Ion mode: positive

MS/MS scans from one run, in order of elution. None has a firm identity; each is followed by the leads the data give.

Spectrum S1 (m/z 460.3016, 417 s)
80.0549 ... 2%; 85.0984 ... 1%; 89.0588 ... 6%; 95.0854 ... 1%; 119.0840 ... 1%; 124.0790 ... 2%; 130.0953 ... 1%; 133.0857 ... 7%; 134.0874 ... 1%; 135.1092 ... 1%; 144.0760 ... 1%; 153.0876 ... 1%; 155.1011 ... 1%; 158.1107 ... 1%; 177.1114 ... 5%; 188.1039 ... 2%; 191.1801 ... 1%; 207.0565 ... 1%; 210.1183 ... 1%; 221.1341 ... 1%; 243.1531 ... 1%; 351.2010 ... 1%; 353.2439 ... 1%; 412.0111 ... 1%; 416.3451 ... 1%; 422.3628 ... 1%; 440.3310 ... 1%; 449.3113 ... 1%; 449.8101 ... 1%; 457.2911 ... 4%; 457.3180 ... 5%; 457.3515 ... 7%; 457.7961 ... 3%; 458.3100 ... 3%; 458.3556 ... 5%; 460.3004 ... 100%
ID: Small ions: 144.0760 C5H10N3O2+, 133.0857 C6H13O3+, 95.0854 C7H11+, 89.0588 C4H9O2+.

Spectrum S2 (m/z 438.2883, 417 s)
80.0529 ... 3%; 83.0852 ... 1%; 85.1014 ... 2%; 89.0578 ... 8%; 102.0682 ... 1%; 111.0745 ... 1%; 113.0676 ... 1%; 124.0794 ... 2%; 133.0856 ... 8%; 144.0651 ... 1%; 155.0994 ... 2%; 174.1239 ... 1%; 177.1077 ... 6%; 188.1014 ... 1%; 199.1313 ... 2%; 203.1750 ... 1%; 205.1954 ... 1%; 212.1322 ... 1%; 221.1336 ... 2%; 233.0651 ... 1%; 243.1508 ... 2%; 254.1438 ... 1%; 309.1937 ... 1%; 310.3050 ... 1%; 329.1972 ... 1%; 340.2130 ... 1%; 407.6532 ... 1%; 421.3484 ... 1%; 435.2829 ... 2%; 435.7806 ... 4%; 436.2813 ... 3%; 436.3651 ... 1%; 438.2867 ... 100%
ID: Small ions: 144.0651 C6H10NO3+, 133.0856 C6H13O3+, 85.1014 C6H13+, 83.0852 C6H11+.

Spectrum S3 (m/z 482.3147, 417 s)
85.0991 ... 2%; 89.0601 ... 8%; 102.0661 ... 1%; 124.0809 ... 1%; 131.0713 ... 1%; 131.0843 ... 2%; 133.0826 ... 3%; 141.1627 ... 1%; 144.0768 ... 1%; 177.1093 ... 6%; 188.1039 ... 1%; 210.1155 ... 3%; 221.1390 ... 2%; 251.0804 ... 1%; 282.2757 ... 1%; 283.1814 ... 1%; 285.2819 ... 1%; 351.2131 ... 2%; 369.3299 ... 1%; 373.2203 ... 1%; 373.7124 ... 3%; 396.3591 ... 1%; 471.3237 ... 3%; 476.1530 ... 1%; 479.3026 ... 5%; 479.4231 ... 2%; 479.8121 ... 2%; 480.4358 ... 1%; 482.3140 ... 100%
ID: Small ions: 141.1627 C10H21+, 131.0843 C10H11+.

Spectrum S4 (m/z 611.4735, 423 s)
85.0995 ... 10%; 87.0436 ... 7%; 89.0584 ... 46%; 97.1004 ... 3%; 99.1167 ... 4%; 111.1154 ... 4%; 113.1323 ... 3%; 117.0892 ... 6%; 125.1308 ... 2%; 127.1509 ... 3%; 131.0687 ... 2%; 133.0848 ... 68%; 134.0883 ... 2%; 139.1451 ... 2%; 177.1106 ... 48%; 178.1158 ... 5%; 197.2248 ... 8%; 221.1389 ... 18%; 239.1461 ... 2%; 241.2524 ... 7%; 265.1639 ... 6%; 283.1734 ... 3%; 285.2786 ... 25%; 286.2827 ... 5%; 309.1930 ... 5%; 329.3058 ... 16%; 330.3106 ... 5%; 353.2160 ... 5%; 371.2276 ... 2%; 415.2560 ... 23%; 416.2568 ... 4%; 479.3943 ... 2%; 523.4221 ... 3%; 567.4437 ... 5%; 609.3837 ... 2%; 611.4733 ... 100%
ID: [M+H]+ of C32H66O10; probably CCCCCCCCCCCCCCOCCOCCOCCOCCOCCOCCOCCOCCOCCO or a near isomer. Class: Organooxygen compounds.
Ranked candidates for C32H66O10 [M+H]+: CCCCCCCCCCCCCCOCCOCCOCCOCCOCCOCCOCCOCCOCCO (72%); other (28%)
Annotated peaks: m/z 611.4733 C32H67O10+ (precursor); m/z 567.4437 C30H63O9+ (C2H4O lost); m/z 353.2160 C16H33O8+; m/z 285.2786 C18H37O2+; m/z 283.1734 C12H27O7+; m/z 265.1639 C12H25O6+; m/z 241.2524 C16H33O+; m/z 197.2248 C14H29+; m/z 133.0848 C6H13O3+; m/z 113.1323 C8H17+; m/z 111.1154 C8H15+; m/z 99.1167 C7H15+; m/z 97.1004 C7H13+; m/z 89.0584 C4H9O2+; m/z 87.0436 C4H7O2+

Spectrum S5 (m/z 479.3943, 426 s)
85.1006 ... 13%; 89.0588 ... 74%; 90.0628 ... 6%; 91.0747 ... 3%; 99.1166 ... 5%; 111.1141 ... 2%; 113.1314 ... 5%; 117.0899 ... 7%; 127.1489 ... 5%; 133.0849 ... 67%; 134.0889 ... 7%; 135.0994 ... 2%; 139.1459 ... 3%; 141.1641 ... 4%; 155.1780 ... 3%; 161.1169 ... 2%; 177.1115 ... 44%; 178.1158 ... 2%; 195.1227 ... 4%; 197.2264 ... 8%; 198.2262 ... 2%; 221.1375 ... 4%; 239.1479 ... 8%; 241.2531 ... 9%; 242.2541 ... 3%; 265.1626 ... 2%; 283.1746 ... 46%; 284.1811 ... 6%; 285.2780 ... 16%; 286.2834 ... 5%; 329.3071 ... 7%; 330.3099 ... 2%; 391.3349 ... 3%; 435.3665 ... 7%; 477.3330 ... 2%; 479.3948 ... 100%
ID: Tentative formulas, best first: C26H55O7+ (score 0.77, explains 69%). The first would be C26H54O7 as [M+H]+. Assuming C26H55O7+: peaks explained: 435.3665 C24H51O6+, 285.2780 C18H37O2+, 283.1746 C12H27O7+, 239.1479 C10H23O6+, 195.1227 C8H19O5+, 117.0899 C6H13O2+, 113.1314 C8H17+, 99.1166 C7H15+, 85.1006 C6H13+.

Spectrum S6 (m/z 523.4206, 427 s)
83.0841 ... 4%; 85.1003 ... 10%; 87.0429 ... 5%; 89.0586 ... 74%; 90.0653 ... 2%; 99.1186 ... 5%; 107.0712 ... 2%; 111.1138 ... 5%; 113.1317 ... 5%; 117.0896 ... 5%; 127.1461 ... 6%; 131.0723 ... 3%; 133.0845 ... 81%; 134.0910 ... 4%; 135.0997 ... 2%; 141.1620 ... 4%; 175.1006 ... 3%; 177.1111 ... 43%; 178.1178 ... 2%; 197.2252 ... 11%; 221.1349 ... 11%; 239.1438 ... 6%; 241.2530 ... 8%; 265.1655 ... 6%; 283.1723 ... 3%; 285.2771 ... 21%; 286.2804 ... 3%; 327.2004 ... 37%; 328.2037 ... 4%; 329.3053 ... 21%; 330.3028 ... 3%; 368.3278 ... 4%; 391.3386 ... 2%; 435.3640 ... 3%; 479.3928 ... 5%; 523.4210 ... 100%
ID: Tentative formulas, best first: C28H59O8+ (score 0.70, explains 64%). The first would be C28H58O8 as [M+H]+. Assuming C28H59O8+: fragment formulas: 479.3928 C26H55O7+, 327.2004 C14H31O8+, 285.2771 C18H37O2+, 197.2252 C14H29+, 117.0896 C6H13O2+, 113.1317 C8H17+, 87.0429 C4H7O2+, 85.1003 C6H13+, 83.0841 C6H11+.

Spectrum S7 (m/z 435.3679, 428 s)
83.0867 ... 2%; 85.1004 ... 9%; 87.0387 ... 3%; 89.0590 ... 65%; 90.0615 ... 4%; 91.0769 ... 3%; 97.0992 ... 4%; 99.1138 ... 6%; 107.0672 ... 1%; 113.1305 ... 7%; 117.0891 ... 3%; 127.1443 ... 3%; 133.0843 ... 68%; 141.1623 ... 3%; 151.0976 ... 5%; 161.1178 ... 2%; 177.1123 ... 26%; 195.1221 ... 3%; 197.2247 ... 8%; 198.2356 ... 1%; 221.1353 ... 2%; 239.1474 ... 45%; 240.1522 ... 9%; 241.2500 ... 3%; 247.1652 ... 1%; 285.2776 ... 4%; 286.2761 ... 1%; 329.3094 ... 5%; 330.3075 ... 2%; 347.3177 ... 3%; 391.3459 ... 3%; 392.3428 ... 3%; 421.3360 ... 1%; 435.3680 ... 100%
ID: Ion C24H51O6+, likely [M+H]+ of C24H50O6; structure open. A better scan would help confirm this.
Ranked candidates for C24H50O6 [M+H]+: CCCCCCCCCCCCCCOCCOCCOCCOCCOCCO (31%); CCCCCCCCOCCOCCOCCOCCOCCOCCCCCC (14%); other (55%)
Annotated peaks: m/z 435.3680 C24H51O6+ (precursor); m/z 285.2776 C18H37O2+; m/z 239.1474 C10H23O6+; m/z 197.2247 C14H29+; m/z 195.1221 C8H19O5+; m/z 141.1623 C10H21+; m/z 85.1004 C6H13+

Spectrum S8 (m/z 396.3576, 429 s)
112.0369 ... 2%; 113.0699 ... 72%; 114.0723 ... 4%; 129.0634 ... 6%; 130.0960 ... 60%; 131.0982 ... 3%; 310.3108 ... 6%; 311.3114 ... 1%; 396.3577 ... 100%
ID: Tentative composition C23H46N3O2+. A better scan would help confirm this.
Annotated peaks: m/z 396.3577 C23H46N3O2+ (precursor); m/z 130.0960 C5H12N3O+; m/z 113.0699 C5H9N2O+

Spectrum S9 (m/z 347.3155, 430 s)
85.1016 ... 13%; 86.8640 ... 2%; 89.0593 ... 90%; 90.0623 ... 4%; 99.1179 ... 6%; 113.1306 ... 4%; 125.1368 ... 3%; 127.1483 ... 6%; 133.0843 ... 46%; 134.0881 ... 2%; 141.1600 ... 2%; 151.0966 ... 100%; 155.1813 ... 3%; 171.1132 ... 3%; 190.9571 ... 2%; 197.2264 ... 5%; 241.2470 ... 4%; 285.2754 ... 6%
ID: Ion C20H43O4+, likely [M+H]+ of C20H42O4; structure open. A better scan would help confirm this.
Ranked candidates for C20H42O4 [M+H]+: 2-[2-(2-tetradecoxyethoxy)ethoxy]ethanol, CCCCCCCCCCCCCCOCCOCCOCCO (35%); 2-[2-(2-tetradecan-5-yloxyethoxy)ethoxy]ethanol, CCCCCCCCCC(CCCC)OCCOCCOCCO (3%); other (62%)
Annotated peaks: m/z 197.2264 C14H29+; m/z 151.0966 C6H15O4+; m/z 127.1483 C9H19+; m/z 85.1016 C6H13+

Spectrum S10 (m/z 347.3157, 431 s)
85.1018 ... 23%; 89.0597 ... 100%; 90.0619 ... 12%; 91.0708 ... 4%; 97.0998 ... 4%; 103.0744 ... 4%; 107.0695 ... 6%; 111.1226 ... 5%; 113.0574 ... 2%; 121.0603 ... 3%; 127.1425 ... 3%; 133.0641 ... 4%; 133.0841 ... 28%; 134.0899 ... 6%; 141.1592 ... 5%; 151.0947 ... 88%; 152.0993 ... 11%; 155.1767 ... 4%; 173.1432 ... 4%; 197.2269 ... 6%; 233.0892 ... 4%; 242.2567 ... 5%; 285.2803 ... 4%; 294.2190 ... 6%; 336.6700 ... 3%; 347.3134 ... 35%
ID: Ion formula C20H43O4+; adduct and structure open. A better scan would help confirm this.

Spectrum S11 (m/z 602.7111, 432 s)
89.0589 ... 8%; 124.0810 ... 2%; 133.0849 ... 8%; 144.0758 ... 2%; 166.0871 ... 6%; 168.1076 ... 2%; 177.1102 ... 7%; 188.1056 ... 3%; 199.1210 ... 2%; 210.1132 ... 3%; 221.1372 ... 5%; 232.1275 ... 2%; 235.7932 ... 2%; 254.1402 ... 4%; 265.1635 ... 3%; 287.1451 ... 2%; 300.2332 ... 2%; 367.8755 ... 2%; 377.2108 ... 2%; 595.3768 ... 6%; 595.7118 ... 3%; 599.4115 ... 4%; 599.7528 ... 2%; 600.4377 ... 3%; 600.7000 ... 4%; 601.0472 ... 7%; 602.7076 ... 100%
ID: Small ions: 144.0758 C5H10N3O2+, 89.0589 C4H9O2+.

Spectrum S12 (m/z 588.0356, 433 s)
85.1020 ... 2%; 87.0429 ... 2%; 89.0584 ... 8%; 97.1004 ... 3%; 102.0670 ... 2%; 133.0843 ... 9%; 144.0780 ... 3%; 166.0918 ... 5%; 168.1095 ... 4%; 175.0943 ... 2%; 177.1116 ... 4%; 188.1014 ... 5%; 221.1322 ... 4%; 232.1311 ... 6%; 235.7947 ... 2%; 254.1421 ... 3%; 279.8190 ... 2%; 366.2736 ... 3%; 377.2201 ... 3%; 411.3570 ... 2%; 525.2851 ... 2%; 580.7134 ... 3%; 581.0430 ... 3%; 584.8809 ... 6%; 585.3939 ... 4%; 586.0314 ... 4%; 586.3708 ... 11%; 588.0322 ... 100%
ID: Small ions: 97.1004 C7H13+, 87.0429 C4H7O2+.

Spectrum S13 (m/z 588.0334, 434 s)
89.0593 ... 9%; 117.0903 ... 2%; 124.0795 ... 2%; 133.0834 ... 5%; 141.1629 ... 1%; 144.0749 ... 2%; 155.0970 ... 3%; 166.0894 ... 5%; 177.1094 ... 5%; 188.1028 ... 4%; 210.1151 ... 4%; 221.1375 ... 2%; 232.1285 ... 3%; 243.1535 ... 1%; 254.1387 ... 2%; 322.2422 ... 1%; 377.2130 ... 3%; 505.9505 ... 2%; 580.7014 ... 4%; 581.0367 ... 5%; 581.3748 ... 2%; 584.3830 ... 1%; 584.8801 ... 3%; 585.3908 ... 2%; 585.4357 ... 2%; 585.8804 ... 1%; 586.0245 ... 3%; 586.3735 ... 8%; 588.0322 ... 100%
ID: Small ions: 141.1629 C10H21+, 117.0903 C6H13O2+, 89.0593 C4H9O2+.

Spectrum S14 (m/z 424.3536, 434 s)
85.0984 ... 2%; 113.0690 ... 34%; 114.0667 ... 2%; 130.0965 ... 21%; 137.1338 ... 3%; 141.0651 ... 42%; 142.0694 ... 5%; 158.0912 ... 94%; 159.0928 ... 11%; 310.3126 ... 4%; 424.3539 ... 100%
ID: Small ions: 158.0912 C6H12N3O2+, 141.0651 C6H9N2O2+, 130.0965 C5H12N3O+.

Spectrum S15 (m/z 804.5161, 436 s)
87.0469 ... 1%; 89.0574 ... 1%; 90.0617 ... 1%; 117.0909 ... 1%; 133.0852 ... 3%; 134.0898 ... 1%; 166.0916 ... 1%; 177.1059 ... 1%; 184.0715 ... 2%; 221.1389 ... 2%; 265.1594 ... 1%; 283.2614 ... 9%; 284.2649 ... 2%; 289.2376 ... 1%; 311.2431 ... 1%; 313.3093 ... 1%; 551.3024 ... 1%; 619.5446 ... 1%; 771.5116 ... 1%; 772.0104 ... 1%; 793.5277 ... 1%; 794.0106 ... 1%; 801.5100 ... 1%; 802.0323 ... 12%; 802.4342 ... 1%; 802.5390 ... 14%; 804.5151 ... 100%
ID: Small ions: 133.0852 C6H13O3+, 117.0909 C6H13O2+.
